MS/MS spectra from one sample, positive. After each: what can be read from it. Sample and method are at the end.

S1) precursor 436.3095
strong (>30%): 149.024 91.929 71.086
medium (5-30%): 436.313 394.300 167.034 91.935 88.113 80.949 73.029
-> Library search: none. No formula scored well. Mass differences fit C2H2O to 394.300. Small ions: 88.113 C5H14N+, 73.029 C3H5O2+, 71.086 C5H11+. Observed at 503 s.

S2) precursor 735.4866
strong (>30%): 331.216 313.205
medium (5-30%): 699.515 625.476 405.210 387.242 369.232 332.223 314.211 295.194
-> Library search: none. No formula scored well. Mass differences fit HCl to 699.515. Observed at 320 s.

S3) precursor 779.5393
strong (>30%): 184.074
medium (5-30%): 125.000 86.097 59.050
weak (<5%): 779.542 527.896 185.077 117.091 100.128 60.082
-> Tentatively the lipid PC 36:6 (C44H76NO8P, [M+H]+). What was isolated is the M+1 isotope of that ion. Observed at 590 s.

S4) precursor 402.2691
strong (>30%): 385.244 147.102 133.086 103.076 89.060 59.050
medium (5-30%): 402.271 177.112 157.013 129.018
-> Tentatively COCCOCCOCCOCCOCCOCCOCCOCCO (C17H36O9, [M+NH4]+). Observed at 101 s.
Ranked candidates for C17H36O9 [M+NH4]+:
69% COCCOCCOCCOCCOCCOCCOCCOCCO
31% none of these
Peaks:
59.050 C3H7O+
89.060 C4H9O2+
103.076 C5H11O2+
129.018 C5H5O4+
133.086 C6H13O3+
147.102 C7H15O3+
157.013 C6H5O5+
177.112 C8H17O4+
385.244 C17H37O9+
402.271 C17H40NO9+ precursor

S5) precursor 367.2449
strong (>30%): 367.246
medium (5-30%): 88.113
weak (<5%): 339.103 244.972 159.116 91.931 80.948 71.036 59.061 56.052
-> Composition C19H36NaO5+; not identified further. Another ion of the same compound would help confirm this. Observed at 170 s.

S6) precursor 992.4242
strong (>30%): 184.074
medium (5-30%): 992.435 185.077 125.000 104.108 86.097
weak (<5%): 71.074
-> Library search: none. No formula scored well. Small ions: 104.108 C5H14NO+, 86.097 C5H12N+. Observed at 661 s.

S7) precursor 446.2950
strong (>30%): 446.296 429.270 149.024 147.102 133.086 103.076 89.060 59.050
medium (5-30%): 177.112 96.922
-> Likely nonaethylene glycol monomethyl ether, COCCOCCOCCOCCOCCOCCOCCOCCOCCO (C19H40O10, [M+NH4]+). Class: Organooxygen compounds. Observed at 100 s.
Ranked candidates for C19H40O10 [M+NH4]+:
73% nonaethylene glycol monomethyl ether, COCCOCCOCCOCCOCCOCCOCCOCCOCCO
27% none of these
Peaks:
59.050 C3H7O+
89.060 C4H9O2+
103.076 C5H11O2+
133.086 C6H13O3+
147.102 C7H15O3+
149.024 C8H5O3+
177.112 C8H17O4+
429.270 C19H41O10+
446.296 C19H44NO10+ precursor

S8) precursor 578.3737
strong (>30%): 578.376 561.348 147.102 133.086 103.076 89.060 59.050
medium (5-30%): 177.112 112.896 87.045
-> Likely COCCOCCOCCOCCOCCOCCOCCOCCOCCOCCOCCOCCO (C25H52O13, [M+NH4]+). Class: Organooxygen compounds. Observed at 101 s.
Ranked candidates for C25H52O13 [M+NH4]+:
72% COCCOCCOCCOCCOCCOCCOCCOCCOCCOCCOCCOCCO
28% none of these
Peaks:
59.050 C3H7O+
87.045 C4H7O2+
89.060 C4H9O2+
103.076 C5H11O2+
133.086 C6H13O3+
147.102 C7H15O3+
177.112 C8H17O4+
561.348 C25H53O13+
578.376 C25H56NO13+ precursor

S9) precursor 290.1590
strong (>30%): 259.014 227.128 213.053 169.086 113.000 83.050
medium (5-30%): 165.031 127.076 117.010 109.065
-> Best ion formula, uncertain: C13H24NO6+. Observed at 103 s.
Peaks:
83.050 C5H7O+
109.065 C7H9O+
127.076 C7H11O2+
169.086 C9H13O3+
227.128 C12H19O4+

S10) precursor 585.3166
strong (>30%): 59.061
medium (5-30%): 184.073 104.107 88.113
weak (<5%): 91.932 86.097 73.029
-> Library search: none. No formula scored well. Small ions: 104.107 C5H14NO+, 88.113 C5H14N+, 59.061 C2H7N2+. Observed at 168 s.

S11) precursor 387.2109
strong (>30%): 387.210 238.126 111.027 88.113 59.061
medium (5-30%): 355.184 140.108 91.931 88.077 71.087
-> Likely Sufentanil, CCC(=O)N(c1ccccc1)C1(COC)CCN(CCc2cccs2)CC1 (C22H30N2O2S, [M+H]+). Observed at 114 s.
Ranked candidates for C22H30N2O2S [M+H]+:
80% Sufentanil, CCC(=O)N(c1ccccc1)C1(COC)CCN(CCc2cccs2)CC1
6% CCC(=O)N(c1ccccc1)C1(COC)CCN(CCc2ccsc2)CC1
14% none of these
Peaks:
59.061 C2H7N2+
71.087 C5H11+
88.077 C4H10NO+
88.113 C5H14N+
111.027 C6H7S+
140.108 C8H14NO+
238.126 C13H20NOS+
355.184 C21H27N2OS+
387.210 C22H31N2O2S+ precursor

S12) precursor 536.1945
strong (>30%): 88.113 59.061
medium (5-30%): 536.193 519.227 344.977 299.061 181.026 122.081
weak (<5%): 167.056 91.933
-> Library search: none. No formula scored well. Small ions: 122.081 C4H12NO3+, 88.113 C5H14N+, 59.061 C2H7N2+. Observed at 139 s.

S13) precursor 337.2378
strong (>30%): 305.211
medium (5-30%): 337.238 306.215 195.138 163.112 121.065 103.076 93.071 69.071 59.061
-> Ion C20H33O4+, likely [M+H]+ of C20H32O4; structure open. Observed at 182 s.
Peaks:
69.071 C5H9+
93.071 C7H9+
103.076 C5H11O2+
121.065 C8H9O+
163.112 C11H15O+
195.138 C12H19O2+
305.211 C19H29O3+
337.238 C20H33O4+ precursor

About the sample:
Organism or sample type: Homo sapiens
Mass spectrometer: Q-Exactive
Study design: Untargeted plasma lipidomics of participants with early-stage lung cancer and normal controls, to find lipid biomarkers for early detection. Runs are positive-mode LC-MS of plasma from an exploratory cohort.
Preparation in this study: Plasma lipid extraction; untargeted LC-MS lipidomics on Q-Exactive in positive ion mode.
Clinical group: early-stage lung cancer
Material: plasma
Method: positive mode LC-MS, Q-Exactive
Project: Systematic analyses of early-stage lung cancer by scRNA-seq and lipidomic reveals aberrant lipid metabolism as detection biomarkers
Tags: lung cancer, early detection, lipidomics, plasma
